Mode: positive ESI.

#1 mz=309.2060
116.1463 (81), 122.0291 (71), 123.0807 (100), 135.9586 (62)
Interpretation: Ion formula probably C18H29O4+. The spectrum may be mixed. RT = 2.1 min Collision energy 30.

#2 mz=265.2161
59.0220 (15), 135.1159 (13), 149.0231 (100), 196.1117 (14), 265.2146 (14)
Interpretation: Ion formula probably C17H29O2+. A better scan would help confirm this. Some main peaks are unassigned, so the spectrum may be mixed. RT = 2.1 min Collision energy 30.

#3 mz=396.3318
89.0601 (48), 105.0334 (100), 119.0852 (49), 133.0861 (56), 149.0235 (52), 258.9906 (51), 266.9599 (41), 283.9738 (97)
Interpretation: [M+NH4]+ of C20H42O6; a weak lead is 2-[2-[2-[2-(2-decoxyethoxy)ethoxy]ethoxy]ethoxy]ethanol, CCCCCCCCCCOCCOCCOCCOCCOCCO or something close to it. Class: Organooxygen compounds. A better scan would help confirm this. The spectrum may be mixed. RT = 2.1 min Collision energy 30.
Possible structures for C20H42O6 [M+NH4]+ (probability): 0.52 2-[2-[2-[2-(2-decoxyethoxy)ethoxy]ethoxy]ethoxy]ethanol, CCCCCCCCCCOCCOCCOCCOCCOCCO | 0.06 CCCCC(C)CCCCOCCOCCOCCOCCOCCO | 0.04 CCCCCC(CCC)COCCOCCOCCOCCOCCO | 0.38 none of these
Fragment ions: m/z 133.0861 C6H13O3+ | m/z 119.0852 C9H11+ | m/z 105.0334 C7H5O+ | m/z 89.0601 C4H9O2+

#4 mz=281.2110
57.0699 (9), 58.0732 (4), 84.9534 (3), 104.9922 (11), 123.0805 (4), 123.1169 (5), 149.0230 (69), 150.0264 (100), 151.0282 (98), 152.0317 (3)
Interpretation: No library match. No confident formula. Fragments with one fitting formula: 123.1169 C9H15+, 57.0699 C4H9+. The spectrum may be mixed. RT = 2.1 min Collision energy 30.

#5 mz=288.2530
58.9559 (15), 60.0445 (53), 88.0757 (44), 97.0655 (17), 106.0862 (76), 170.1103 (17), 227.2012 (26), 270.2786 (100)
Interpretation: Composition C16H34NO3+; not identified further. Class: Fatty Acyls. The spectrum may be mixed. RT = 2.1 min Collision energy 30.
Fragment ions: m/z 227.2012 C14H27O2+ | m/z 106.0862 C4H12NO2+ | m/z 97.0655 C6H9O+ | m/z 88.0757 C4H10NO+ | m/z 60.0445 C2H6NO+

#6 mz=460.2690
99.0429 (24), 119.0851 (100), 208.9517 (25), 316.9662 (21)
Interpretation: Ion formula probably C26H38NO6+. A better scan would help confirm this. The spectrum may be mixed. RT = 2.1 min Collision energy 30.
Fragment ions: m/z 119.0851 C9H11+ | m/z 99.0429 C5H7O2+

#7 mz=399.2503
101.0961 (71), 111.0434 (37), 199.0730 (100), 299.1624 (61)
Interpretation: [M+H]+ of C18H39O7P; a weak lead is Tri(butoxyethyl)phosphate, CCCCOCCOP(=O)(OCCOCCCC)OCCOCCCC or something close to it. Class: Organic phosphoric acids and derivatives. The spectrum may be mixed. RT = 2.1 min Collision energy 30.
Possible structures for C18H39O7P [M+H]+ (probability): 0.36 Tri(butoxyethyl)phosphate, CCCCOCCOP(=O)(OCCOCCCC)OCCOCCCC | 0.04 tris[1-(2-methylpropoxy)ethyl] phosphate, CC(C)COC(C)OP(=O)(OC(C)OCC(C)C)OC(C)OCC(C)C | 0.60 none of these
Fragment ions: m/z 199.0730 C6H16O5P+ | m/z 111.0434 C6H7O2+ | m/z 101.0961 C6H13O+

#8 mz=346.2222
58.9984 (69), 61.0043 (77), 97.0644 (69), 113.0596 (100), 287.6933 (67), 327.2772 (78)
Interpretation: Ion formula probably C17H32NO6+. A better scan would help confirm this. Some main peaks are unassigned, so the spectrum may be mixed. RT = 2.0 min Collision energy 30.

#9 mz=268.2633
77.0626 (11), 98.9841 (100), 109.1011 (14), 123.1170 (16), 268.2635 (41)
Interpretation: Ion formula probably C17H34NO+. A better scan would help confirm this. Some main peaks are unassigned, so the spectrum may be mixed. The spectrum may be mixed. RT = 2.1 min Collision energy 30.

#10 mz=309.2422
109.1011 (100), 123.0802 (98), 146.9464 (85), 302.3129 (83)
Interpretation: Ion formula probably C19H33O3+. The spectrum may be mixed. RT = 2.0 min Collision energy 30.
Possible structures for C19H32O3 [M+H]+ (probability): 0.18 CCCCC(CC)CC1(CC)C=C(CC)C(=CC(=O)OC)O1 | 0.03 3-Methyl-5-propyl-2-furanundecanoic acid, CCCc1cc(C)c(CCCCCCCCCCC(=O)O)o1 | 0.79 none of these
Fragment ions: m/z 123.0802 C8H11O+ | m/z 109.1011 C8H13+

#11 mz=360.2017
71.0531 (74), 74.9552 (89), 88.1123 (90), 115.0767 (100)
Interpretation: Ion formula probably C17H30NO7+. A better scan would help confirm this. The spectrum may be mixed. RT = 2.1 min Collision energy 30.

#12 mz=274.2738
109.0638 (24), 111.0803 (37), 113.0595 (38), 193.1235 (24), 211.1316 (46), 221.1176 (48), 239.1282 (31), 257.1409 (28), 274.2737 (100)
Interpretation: Ion formula probably C16H36NO2+. The spectrum may be mixed. RT = 2.0 min Collision energy 30.

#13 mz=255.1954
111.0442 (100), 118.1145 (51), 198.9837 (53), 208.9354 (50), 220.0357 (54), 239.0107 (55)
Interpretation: Ion formula probably C15H27O3+. Some main peaks are unassigned, so the spectrum may be mixed. The spectrum may be mixed. RT = 2.0 min Collision energy 30.

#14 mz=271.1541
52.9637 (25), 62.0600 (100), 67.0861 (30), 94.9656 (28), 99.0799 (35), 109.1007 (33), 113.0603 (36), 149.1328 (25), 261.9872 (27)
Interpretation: Ion formula probably C14H23O5+. This ion alone may not settle the call. Some main peaks are unassigned, so the spectrum may be mixed. The spectrum may be mixed. RT = 2.0 min Collision energy 30.

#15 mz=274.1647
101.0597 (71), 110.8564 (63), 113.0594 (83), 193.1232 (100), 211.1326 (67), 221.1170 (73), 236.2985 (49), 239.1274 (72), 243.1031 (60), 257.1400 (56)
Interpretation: Likely formula C13H20O5 ([M+NH4]+, ion C13H24NO5+). The spectrum may be mixed. RT = 2.1 min Collision energy 30.
Fragment ions: m/z 239.1274 C13H19O4+ | m/z 221.1170 C13H17O3+ | m/z 211.1326 C12H19O3+ | m/z 113.0594 C6H9O2+ | m/z 101.0597 C5H9O2+

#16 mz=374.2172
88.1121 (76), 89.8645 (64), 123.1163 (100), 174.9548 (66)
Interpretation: Ion formula probably C18H32NO7+. This ion alone may not settle the call. The spectrum may be mixed. RT = 2.1 min Collision energy 30.
Fragment ions: m/z 123.1163 C9H15+ | m/z 88.1121 C5H14N+

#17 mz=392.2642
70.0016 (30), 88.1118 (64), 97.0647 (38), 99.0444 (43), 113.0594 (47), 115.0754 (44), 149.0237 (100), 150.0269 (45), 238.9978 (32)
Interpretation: Ion formula probably C19H38NO7+. The spectrum may be mixed. RT = 2.0 min Collision energy 30.
Fragment ions: m/z 149.0237 C8H5O3+ | m/z 115.0754 C6H11O2+ | m/z 113.0594 C6H9O2+ | m/z 99.0444 C5H7O2+ | m/z 97.0647 C6H9O+ | m/z 88.1118 C5H14N+

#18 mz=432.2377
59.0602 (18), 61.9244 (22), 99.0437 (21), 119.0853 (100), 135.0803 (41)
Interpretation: Ion formula probably C24H34NO6+. The spectrum may be mixed. RT = 2.1 min Collision energy 30.
Fragment ions: m/z 135.0803 C9H11O+ | m/z 119.0853 C9H11+ | m/z 99.0437 C5H7O2+

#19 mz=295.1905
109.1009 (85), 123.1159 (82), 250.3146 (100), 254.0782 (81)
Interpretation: Ion formula probably C17H27O4+. The spectrum may be mixed. RT = 2.0 min Collision energy 30.

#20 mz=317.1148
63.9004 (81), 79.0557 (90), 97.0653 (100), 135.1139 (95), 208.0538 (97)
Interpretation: Composition C16H22KO4+; not identified further. This ion alone may not settle the call. RT = 2.1 min Collision energy 30.

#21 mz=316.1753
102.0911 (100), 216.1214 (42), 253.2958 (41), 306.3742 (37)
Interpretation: Composition C15H26NO6+; not identified further. A better scan would help confirm this. The spectrum may be mixed. RT = 2.1 min Collision energy 30.

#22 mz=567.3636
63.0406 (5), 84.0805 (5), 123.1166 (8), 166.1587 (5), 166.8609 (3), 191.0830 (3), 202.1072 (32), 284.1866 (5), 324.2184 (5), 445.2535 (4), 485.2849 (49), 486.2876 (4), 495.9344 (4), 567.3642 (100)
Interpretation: Likely formula C30H50N2O8 ([M+H]+, ion C30H51N2O8+). RT = 2.0 min Collision energy 30.
Fragment ions: m/z 567.3642 precursor | m/z 485.2849 C24H41N2O8+ | m/z 445.2535 C21H37N2O8+ | m/z 202.1072 C9H16NO4+ | m/z 166.1587 C11H20N+ | m/z 123.1166 C9H15+ | m/z 84.0805 C5H10N+

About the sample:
Organism: Caenorhabditis elegans
Instrument: Thermo Orbitrap ID-X Tribrid
Study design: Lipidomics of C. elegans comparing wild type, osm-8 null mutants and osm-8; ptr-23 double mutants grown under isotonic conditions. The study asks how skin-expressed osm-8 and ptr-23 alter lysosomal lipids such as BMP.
This injection: time: day 1 adult; genotype: osm-8(dr170) mutant; medium: NGM plates with OP50, 51 mM NaCl; material: whole worms (day 1 adults); method: positive mode lipidomics, C18
Project: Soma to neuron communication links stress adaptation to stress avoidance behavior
